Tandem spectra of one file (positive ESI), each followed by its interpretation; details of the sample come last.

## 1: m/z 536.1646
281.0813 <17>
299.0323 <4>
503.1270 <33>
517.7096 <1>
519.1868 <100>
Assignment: Reads as siloxane background ion. A better scan would help confirm this. RT = 1132 s

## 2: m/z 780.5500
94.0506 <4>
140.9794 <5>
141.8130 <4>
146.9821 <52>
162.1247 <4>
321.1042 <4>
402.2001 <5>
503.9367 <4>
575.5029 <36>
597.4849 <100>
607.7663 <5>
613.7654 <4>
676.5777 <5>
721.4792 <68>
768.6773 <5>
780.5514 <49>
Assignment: Ion C42H80NNaO8P+, likely [M+Na]+ of C42H80NO8P; structure open. Class: Glycerophospholipids. RT = 1142 s.
Peaks: m/z 780.5514 C42H80NNaO8P+ (precursor); m/z 721.4792 C39H71NaO8P+ (loss of C3H9N); m/z 162.1247 C9H17NNa+; m/z 146.9821 C2H5NaO4P+; m/z 140.9794 C3H2NaO5+; m/z 94.0506 C2H8NO3+

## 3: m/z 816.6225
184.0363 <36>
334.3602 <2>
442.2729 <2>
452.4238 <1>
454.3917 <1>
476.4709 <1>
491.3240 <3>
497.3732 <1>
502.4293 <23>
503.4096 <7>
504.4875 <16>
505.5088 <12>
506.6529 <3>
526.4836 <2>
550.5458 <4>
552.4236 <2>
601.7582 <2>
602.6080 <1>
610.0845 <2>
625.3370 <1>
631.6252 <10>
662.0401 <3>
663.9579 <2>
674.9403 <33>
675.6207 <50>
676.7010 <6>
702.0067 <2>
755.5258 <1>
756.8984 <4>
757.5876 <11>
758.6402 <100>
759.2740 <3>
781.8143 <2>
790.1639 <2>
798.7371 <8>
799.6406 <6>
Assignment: Ion formula probably C44H87N3O8P+. Another ion of the same compound would help confirm this. RT = 1160 s.
Peaks: m/z 757.5876 C42H82N2O7P+ (loss of C2H5NO); m/z 505.5088 C33H65N2O+; m/z 504.4875 C32H62N3O+; m/z 503.4096 C32H55O4+

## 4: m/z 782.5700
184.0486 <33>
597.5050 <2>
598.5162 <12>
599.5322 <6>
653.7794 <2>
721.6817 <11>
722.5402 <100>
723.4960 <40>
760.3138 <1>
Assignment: Ion formula probably C44H81NO8P+. A better scan would help confirm this. Some main peaks are unassigned, so the spectrum may be mixed. RT = 1161 s

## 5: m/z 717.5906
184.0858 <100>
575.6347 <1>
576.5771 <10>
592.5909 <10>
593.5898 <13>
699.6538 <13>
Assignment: Tentatively the lipid PE-Cer 38:1;O2 (C40H81N2O6P, [M+H]+). RT = 1167 s

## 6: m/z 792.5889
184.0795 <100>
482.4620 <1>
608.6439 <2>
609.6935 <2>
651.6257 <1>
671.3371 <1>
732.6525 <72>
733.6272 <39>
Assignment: Ion formula probably C46H83NO7P+. A better scan would help confirm this. Some main peaks are unassigned, so the spectrum may be mixed. RT = 1174 s

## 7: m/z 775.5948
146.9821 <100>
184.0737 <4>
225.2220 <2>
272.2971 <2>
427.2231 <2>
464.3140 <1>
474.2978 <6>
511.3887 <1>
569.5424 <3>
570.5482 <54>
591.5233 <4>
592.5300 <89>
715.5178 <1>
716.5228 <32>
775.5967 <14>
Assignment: Ion formula probably C42H84N2O8P+. A better scan would help confirm this. RT = 1175 s.
Peaks: m/z 775.5967 C42H84N2O8P+ (precursor); m/z 716.5228 C39H75NO8P+ (loss of C3H9N); m/z 592.5300 C37H70NO4+; m/z 570.5482 C35H72NO4+; m/z 474.2978 C24H45NO6P+

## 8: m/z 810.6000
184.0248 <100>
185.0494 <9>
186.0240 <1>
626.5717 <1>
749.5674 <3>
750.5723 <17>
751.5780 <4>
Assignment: Tentatively the lipid PC 38:4 (C46H84NO8P, [M+H]+). RT = 1182 s.
Peaks: m/z 184.0248 C7H6NO5+

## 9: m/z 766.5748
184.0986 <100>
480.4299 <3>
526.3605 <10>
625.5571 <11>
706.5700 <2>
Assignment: The ion is C44H81NO7P+. A better scan would help confirm this. RT = 1184 s

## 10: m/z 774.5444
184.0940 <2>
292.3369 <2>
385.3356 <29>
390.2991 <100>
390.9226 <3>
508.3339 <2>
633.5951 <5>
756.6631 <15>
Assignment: Ion formula probably C45H77NO7P+. A better scan would help confirm this. RT = 1198 s.
Peaks: m/z 390.2991 C24H40NO3+; m/z 385.3356 C26H43NO+•

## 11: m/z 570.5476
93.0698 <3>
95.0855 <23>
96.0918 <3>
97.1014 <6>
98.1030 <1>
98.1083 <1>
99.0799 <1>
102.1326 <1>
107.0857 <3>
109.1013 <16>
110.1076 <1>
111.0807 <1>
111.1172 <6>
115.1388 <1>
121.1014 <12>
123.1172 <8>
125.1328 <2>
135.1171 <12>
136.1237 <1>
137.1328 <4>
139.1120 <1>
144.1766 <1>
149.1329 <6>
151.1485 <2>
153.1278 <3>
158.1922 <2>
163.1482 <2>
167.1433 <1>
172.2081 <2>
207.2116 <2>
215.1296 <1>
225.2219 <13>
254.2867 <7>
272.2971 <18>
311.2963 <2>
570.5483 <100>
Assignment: Low-mass fragments fit 163.1482 C12H19+, 151.1485 C11H19+, 149.1329 C11H17+, 137.1328 C10H17+, 135.1171 C10H15+, 125.1328 C9H17+, 123.1172 C9H15+, 121.1014 C9H13+, 111.1172 C8H15+, 109.1013 C8H13+, 107.0857 C8H11+, 97.1014 C7H13+, 95.0855 C7H11+, 93.0698 C7H9+. No formula scored well. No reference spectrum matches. RT = 1198 s

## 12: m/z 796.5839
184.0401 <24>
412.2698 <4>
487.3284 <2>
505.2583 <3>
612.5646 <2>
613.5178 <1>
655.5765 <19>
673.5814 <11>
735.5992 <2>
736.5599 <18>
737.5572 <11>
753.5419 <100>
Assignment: Ion formula probably C45H83NO8P+. RT = 1199 s.
Peaks: m/z 753.5419 C43H78O8P+ (loss of C2H5N); m/z 673.5814 C43H77O5+; m/z 184.0401 C11H6NO2+

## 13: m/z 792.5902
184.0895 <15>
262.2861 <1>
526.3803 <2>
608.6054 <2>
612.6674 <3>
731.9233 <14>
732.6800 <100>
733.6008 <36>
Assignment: Ion formula probably C46H83NO7P+. Some main peaks are unassigned, so the spectrum may be mixed. RT = 1204 s

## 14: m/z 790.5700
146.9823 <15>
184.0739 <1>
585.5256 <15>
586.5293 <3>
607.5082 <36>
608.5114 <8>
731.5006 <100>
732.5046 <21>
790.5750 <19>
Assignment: Ion C44H82NNaO7P+, likely [M+Na]+ of C44H82NO7P; structure open. Class: Glycerophospholipids. RT = 1204 s.
Peaks: m/z 790.5750 C44H82NNaO7P+ (precursor); m/z 731.5006 C41H73NaO7P+ (loss of C3H9N); m/z 146.9823 C2H5NaO4P+

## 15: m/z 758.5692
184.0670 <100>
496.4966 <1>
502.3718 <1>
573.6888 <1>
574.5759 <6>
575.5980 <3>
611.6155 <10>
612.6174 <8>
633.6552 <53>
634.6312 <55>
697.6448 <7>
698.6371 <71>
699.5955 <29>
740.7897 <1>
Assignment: Ion formula probably C42H81NO8P+. A better scan would help confirm this. Some main peaks are unassigned, so the spectrum may be mixed. RT = 1215 s

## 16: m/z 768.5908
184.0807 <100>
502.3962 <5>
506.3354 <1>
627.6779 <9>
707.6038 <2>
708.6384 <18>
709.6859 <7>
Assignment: Ion formula probably C44H83NO7P+. A better scan would help confirm this. RT = 1217 s

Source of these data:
Source: Homo sapiens
Instrument: LTQ Velos ETD
Clinical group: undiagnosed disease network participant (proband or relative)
Method: LC-MS/MS lipidomics positive mode
Material: blood plasma
Study: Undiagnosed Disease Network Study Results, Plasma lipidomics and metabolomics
